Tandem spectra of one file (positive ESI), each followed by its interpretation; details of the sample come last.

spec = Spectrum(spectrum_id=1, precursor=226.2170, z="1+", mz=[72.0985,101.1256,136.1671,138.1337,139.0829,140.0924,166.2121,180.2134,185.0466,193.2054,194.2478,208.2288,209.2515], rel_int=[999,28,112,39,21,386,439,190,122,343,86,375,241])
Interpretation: Ion formula probably C14H28NO+. A better scan would help confirm this. Some main peaks are unassigned, so the spectrum may be mixed. RT = 1757 s

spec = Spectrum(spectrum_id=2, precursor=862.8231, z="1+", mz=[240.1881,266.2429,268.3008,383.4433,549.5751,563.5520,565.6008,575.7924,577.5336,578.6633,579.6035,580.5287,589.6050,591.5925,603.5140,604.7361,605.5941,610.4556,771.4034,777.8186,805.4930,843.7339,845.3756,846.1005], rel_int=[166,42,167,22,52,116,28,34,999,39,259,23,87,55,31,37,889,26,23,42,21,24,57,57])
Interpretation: Ion formula probably C55H108NO5+. RT = 1758 s

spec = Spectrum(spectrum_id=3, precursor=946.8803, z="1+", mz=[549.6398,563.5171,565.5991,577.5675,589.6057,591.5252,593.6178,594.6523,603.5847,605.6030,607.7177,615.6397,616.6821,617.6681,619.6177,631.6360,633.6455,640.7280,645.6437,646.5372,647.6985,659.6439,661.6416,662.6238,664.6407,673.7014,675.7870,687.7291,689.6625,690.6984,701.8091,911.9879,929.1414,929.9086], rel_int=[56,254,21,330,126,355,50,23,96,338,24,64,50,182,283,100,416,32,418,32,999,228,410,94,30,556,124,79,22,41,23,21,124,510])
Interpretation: Ion formula probably C60H116NO6+. RT = 1759 s

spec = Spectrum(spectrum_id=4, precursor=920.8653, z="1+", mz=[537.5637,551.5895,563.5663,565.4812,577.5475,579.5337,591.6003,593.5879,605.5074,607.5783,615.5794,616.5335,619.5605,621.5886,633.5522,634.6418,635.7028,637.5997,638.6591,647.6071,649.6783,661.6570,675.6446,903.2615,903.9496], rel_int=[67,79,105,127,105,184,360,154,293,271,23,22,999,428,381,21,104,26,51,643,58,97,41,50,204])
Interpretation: The ion is C58H114NO6+. RT = 1760 s

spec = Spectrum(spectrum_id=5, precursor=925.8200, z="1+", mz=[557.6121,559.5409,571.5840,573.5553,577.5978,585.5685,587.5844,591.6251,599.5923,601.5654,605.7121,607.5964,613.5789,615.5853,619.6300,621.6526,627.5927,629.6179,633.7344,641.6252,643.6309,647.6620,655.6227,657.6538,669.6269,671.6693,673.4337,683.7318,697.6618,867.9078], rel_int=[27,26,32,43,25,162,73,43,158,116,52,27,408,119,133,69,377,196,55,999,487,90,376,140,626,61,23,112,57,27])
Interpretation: Ion formula probably C58H110NaO6+. RT = 1761 s

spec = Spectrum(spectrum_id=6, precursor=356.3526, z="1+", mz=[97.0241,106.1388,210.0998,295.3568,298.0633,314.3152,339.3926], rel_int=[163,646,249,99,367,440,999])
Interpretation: The ion is C22H46NO2+. Some main peaks are unassigned, so the spectrum may be mixed. RT = 1762 s

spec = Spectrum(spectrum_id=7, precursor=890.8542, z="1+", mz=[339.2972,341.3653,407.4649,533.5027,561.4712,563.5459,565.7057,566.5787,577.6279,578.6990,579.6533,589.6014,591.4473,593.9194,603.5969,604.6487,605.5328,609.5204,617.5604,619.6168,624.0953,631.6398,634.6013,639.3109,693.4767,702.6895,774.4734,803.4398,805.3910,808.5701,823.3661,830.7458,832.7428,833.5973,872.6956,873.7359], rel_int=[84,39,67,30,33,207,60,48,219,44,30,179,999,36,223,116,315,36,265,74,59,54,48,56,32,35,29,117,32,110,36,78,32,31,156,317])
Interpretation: Ion formula probably C57H112NO5+. RT = 1763 s

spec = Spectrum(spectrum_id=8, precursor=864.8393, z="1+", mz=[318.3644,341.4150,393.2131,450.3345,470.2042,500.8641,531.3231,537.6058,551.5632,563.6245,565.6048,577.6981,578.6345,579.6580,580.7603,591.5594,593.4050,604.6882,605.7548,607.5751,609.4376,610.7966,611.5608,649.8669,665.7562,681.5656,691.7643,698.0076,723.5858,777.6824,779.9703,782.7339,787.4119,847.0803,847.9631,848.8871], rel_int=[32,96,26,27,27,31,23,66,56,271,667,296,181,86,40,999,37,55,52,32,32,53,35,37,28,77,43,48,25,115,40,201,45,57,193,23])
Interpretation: Ion formula probably C55H110NO5+. RT = 1765 s

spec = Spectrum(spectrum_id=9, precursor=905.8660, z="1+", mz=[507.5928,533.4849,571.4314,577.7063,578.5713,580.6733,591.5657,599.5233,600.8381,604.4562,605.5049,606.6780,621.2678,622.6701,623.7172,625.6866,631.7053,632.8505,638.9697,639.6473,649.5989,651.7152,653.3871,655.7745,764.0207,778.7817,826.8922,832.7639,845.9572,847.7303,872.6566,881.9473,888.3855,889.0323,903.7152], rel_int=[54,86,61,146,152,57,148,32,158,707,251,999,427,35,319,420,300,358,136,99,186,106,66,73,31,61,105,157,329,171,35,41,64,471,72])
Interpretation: Ion formula probably C57H113N2O5+. Another ion of the same compound would help confirm this. RT = 1767 s

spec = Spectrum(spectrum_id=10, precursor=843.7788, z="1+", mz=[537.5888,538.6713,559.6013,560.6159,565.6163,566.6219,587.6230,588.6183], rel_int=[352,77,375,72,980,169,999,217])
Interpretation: Ion formula probably C53H104NaO5+. Another ion of the same compound would help confirm this. RT = 1769 s

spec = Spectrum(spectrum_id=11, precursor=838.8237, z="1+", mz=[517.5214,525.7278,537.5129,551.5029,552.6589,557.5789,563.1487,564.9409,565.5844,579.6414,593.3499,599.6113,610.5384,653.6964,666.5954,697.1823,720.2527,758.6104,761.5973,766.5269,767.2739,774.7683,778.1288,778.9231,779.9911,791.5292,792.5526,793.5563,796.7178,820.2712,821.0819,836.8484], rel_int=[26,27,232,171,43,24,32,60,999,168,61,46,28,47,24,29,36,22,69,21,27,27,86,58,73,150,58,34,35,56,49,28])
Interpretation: Ion formula probably C53H108NO5+. A better scan would help confirm this. RT = 1769 s

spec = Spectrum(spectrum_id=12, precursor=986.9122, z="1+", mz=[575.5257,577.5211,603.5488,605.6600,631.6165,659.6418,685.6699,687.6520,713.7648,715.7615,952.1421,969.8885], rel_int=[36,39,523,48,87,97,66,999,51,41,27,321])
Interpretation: Ion formula probably C63H120NO6+. RT = 1770 s

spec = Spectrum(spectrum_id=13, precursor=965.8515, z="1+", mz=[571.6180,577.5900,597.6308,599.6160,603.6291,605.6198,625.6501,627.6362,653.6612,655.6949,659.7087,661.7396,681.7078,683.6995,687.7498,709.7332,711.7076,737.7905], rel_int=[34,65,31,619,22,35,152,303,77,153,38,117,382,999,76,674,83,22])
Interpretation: Ion formula probably C61H114NaO6+. A better scan would help confirm this. RT = 1771 s

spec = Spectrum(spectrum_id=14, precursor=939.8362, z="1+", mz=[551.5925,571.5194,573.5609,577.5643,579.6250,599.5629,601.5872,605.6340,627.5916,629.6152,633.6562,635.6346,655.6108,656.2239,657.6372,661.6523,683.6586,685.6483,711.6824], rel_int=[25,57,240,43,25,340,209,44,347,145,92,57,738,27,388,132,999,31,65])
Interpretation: Ion formula probably C59H112NaO6+. A better scan would help confirm this. RT = 1773 s

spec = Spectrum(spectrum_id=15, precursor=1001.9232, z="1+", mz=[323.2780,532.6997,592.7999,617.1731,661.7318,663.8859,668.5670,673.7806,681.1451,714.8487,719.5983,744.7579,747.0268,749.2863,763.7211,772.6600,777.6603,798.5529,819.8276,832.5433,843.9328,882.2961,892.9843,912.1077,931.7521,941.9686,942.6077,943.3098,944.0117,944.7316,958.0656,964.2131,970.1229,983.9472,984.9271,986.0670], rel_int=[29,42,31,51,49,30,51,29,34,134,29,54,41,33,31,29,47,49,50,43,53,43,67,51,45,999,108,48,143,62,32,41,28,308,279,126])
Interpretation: Ion formula probably C63H121N2O6+. Another ion of the same compound would help confirm this. RT = 1773 s

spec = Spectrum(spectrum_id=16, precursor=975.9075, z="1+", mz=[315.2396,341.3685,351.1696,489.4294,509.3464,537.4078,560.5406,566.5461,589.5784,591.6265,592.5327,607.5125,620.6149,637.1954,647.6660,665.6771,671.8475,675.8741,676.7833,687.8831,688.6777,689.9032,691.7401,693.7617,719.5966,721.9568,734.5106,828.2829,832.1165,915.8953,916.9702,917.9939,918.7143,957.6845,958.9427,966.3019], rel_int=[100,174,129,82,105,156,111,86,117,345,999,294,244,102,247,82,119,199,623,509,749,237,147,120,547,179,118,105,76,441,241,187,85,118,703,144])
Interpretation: Ion formula probably C61H119N2O6+. Another ion of the same compound would help confirm this. RT = 1774 s

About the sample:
Source: Homo sapiens
Instrument: LTQ Orbitrap Velos
Time: 48 h
Strain: HEK293T
Material: cells
Treatment: viral protein NSP1 plasmid
Data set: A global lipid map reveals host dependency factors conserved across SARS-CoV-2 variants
